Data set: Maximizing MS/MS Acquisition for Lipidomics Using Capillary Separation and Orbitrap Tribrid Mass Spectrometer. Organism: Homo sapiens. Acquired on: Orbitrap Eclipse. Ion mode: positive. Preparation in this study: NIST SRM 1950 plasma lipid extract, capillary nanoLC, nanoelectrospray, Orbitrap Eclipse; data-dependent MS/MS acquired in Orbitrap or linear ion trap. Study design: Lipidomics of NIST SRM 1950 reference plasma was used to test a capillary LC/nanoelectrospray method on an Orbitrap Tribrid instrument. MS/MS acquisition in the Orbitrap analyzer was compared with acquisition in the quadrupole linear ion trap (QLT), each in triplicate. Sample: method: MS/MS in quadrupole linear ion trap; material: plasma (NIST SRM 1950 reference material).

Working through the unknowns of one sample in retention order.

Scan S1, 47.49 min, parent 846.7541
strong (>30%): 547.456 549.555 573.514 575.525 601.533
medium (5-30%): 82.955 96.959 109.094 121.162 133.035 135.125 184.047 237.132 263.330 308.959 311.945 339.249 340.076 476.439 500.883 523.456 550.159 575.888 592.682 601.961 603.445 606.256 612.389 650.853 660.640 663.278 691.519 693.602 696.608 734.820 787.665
Best ion formula, uncertain: C53H100NO6+.

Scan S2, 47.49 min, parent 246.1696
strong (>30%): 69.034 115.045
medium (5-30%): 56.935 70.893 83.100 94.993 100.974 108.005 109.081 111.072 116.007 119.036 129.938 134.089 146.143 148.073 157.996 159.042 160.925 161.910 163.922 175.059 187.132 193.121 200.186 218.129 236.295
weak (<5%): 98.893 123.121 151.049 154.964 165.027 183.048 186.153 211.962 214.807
Best ion formula, uncertain: C12H24NO4+. Some main peaks are unassigned, so the spectrum may be mixed.

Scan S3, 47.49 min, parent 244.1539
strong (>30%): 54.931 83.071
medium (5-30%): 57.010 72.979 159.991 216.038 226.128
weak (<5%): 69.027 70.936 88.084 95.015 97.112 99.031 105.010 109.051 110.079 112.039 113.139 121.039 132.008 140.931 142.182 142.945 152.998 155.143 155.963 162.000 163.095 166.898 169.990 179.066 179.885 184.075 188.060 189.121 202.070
Best ion formula, uncertain: C12H22NO4+. This scan alone may not settle the call. Some main peaks are unassigned, so the spectrum may be mixed.

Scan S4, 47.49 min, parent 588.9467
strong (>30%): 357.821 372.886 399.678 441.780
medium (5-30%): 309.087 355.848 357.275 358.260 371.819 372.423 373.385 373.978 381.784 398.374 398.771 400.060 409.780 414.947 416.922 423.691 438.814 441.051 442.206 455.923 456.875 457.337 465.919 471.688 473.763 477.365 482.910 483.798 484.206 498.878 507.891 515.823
Likely inorganic or metal-containing ion. (p = 0.65)

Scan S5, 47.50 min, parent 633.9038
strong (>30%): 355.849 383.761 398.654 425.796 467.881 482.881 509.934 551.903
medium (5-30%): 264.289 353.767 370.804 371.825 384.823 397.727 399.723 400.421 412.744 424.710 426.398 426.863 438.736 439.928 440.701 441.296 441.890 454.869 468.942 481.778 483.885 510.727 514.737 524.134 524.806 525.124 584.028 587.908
Likely inorganic or metal-containing ion. (p = 0.65)

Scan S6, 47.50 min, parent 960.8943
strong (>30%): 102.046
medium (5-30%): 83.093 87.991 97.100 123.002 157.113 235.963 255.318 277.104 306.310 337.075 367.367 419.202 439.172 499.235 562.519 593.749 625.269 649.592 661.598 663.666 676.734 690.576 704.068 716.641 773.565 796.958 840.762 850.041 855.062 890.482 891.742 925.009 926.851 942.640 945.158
Best ion formula, uncertain: C61H118NO6+. Some main peaks are unassigned, so the spectrum may be mixed.

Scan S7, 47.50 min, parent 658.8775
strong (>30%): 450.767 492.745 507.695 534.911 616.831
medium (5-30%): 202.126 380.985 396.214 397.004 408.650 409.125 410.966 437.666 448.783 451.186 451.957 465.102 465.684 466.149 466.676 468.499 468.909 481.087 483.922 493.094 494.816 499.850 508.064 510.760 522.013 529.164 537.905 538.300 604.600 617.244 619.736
Likely inorganic or metal-containing ion. (p = 0.65)

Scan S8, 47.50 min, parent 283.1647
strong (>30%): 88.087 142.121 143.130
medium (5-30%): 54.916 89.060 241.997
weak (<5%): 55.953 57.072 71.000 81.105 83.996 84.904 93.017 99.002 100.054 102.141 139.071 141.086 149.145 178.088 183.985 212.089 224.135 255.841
Best ion formula, uncertain: C14H23N2O4+. This scan alone may not settle the call.

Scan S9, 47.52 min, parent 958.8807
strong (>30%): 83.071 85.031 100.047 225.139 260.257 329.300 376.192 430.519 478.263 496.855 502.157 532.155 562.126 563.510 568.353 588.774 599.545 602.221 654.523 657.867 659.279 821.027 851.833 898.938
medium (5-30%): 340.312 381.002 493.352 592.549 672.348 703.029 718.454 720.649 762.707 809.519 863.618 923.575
Best ion formula, uncertain: C61H116NO6+. Some main peaks are unassigned, so the spectrum may be mixed.

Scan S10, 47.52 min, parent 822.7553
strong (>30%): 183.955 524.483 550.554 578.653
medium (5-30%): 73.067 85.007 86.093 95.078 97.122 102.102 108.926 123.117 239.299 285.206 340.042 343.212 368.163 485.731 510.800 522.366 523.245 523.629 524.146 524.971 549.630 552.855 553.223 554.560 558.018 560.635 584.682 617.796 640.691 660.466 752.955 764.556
Best ion formula, uncertain: C51H100NO6+. Some main peaks are unassigned, so the spectrum may be mixed.

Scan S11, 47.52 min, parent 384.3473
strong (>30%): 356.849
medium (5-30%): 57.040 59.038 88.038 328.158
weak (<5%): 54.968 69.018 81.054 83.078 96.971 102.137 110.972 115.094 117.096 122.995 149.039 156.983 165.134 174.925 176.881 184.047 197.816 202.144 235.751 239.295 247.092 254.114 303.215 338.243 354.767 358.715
Best ion formula, uncertain: C23H46NO3+. Some main peaks are unassigned, so the spectrum may be mixed.

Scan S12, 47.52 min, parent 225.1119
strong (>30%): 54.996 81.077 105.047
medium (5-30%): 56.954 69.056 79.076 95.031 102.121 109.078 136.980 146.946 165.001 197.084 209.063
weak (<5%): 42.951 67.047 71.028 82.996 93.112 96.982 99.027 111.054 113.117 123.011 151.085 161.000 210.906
Ion formula C12H17O4+; adduct and structure open. This scan alone may not settle the call.

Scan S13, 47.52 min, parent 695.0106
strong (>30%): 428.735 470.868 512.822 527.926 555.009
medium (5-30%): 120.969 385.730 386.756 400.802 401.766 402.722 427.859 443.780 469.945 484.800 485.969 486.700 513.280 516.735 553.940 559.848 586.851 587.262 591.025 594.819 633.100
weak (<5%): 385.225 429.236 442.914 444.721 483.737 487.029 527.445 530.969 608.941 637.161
Likely inorganic or metal-containing ion. (p = 0.65)

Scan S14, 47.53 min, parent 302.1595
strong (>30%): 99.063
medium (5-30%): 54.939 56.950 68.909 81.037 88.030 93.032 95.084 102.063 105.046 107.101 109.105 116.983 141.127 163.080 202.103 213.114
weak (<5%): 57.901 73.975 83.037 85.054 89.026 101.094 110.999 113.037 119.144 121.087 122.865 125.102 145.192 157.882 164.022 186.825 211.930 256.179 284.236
Ion formula C14H24NO6+; adduct and structure open. This scan alone may not settle the call. Some main peaks are unassigned, so the spectrum may be mixed.

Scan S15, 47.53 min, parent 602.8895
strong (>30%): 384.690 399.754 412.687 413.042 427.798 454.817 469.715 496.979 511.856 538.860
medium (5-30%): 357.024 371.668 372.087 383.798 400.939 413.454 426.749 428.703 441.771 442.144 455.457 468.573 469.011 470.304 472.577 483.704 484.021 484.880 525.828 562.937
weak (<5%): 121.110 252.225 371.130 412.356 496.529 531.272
Likely inorganic or metal-containing ion. (p = 0.65)

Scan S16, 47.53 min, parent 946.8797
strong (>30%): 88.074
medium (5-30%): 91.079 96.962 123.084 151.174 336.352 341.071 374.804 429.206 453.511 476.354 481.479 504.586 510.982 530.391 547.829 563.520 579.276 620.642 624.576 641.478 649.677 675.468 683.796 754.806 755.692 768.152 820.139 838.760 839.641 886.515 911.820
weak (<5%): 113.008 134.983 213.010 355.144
Best ion formula, uncertain: C60H116NO6+.
